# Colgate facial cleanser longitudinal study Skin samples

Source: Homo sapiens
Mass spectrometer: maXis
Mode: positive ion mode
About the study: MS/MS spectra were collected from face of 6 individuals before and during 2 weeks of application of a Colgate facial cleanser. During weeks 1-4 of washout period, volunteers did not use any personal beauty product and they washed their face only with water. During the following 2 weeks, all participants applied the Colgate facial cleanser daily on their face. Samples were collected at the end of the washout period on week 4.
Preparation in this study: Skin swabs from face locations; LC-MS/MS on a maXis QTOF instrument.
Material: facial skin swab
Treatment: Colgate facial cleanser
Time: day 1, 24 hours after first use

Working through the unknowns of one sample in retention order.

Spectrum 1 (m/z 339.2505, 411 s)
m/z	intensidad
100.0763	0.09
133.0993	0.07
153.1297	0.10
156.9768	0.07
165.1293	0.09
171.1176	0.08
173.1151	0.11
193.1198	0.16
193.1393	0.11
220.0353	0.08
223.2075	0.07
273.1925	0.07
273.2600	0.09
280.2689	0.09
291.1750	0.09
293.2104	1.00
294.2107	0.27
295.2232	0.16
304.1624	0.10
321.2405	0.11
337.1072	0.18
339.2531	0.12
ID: Ion formula C20H35O4+; adduct and structure open. This scan alone may not settle the call.

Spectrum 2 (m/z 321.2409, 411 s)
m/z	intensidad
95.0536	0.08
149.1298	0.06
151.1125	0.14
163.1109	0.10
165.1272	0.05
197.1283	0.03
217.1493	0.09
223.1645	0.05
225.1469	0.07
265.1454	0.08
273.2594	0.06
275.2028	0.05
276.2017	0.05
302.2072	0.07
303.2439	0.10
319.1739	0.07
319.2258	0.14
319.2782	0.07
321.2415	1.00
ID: Likely formula C20H32O3 ([M+H]+, ion C20H33O3+).

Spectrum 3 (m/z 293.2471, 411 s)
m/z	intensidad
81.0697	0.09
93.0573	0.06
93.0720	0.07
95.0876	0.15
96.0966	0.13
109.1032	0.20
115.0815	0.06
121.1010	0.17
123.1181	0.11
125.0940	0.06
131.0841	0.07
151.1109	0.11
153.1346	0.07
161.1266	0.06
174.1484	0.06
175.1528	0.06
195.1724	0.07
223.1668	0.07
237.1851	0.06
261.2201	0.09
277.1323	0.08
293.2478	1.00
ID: Likely formula C19H32O2 ([M+H]+, ion C19H33O2+).

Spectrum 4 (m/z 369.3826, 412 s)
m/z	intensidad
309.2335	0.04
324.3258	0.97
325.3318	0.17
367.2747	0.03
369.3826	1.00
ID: [M+H]+ of C23H48N2O; a weak lead is Stearamidopropyl dimethylamine, CCCCCCCCCCCCCCCCCC(=O)NCCCN(C)C or something close to it. This scan alone may not settle the call.
Ranked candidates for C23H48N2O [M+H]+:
  Stearamidopropyl dimethylamine, CCCCCCCCCCCCCCCCCC(=O)NCCCN(C)C, p=0.63
  N-[3-(dimethylamino)propyl]-16-methylheptadecanamide, CC(C)CCCCCCCCCCCCCCC(=O)NCCCN(C)C, p=0.05
  not listed, p=0.32
Peak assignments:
  m/z 369.3826 C23H49N2O+ precursor
  m/z 324.3258 C21H42NO+ (loss of C2H7N)

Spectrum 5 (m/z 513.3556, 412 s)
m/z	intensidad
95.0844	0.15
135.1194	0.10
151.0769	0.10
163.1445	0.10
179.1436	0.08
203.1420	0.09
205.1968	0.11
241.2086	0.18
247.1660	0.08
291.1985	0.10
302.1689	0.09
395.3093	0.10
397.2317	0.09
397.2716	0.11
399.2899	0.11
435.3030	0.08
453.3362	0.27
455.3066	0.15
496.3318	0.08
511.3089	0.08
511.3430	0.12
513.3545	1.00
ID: Tentative composition C30H50NaO5+. This scan alone may not settle the call.

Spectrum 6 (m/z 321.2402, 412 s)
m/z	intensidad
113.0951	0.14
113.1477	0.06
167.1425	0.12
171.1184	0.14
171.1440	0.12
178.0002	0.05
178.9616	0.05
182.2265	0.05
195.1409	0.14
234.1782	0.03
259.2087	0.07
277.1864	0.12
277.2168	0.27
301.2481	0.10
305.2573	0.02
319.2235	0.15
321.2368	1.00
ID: Ranked ion formulas (unconfirmed): C20H33O3+ (score 0.25, explains 33%).

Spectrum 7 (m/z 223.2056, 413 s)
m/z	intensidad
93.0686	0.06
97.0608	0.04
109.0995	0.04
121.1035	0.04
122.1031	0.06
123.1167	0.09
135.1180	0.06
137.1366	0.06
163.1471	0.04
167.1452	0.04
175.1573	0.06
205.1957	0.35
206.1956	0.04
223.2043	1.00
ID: Ion formula C15H27O+; adduct and structure open. This scan alone may not settle the call.
Peak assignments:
  m/z 223.2043 C15H27O+ precursor
  m/z 205.1957 C15H25+ (loss of H2O)
  m/z 163.1471 C12H19+ (loss of C3H8O)
  m/z 123.1167 C9H15+ (loss of C6H12O)
  m/z 109.0995 C8H13+ (loss of C7H14O)
  m/z 93.0686 C7H9+ (loss of C8H18O)

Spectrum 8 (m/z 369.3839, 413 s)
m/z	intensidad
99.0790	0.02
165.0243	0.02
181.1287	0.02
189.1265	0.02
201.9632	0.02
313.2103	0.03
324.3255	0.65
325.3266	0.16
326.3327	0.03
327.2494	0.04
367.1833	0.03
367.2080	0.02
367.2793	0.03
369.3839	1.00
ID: [M+H]+ of C23H48N2O; a weak lead is Stearamidopropyl dimethylamine, CCCCCCCCCCCCCCCCCC(=O)NCCCN(C)C or something close to it. This scan alone may not settle the call.
Ranked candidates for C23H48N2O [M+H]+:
  Stearamidopropyl dimethylamine, CCCCCCCCCCCCCCCCCC(=O)NCCCN(C)C, p=0.63
  N-[3-(dimethylamino)propyl]-16-methylheptadecanamide, CC(C)CCCCCCCCCCCCCCC(=O)NCCCN(C)C, p=0.05
  not listed, p=0.32
Peak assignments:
  m/z 369.3839 C23H49N2O+ precursor
  m/z 324.3255 C21H42NO+ (loss of C2H7N)
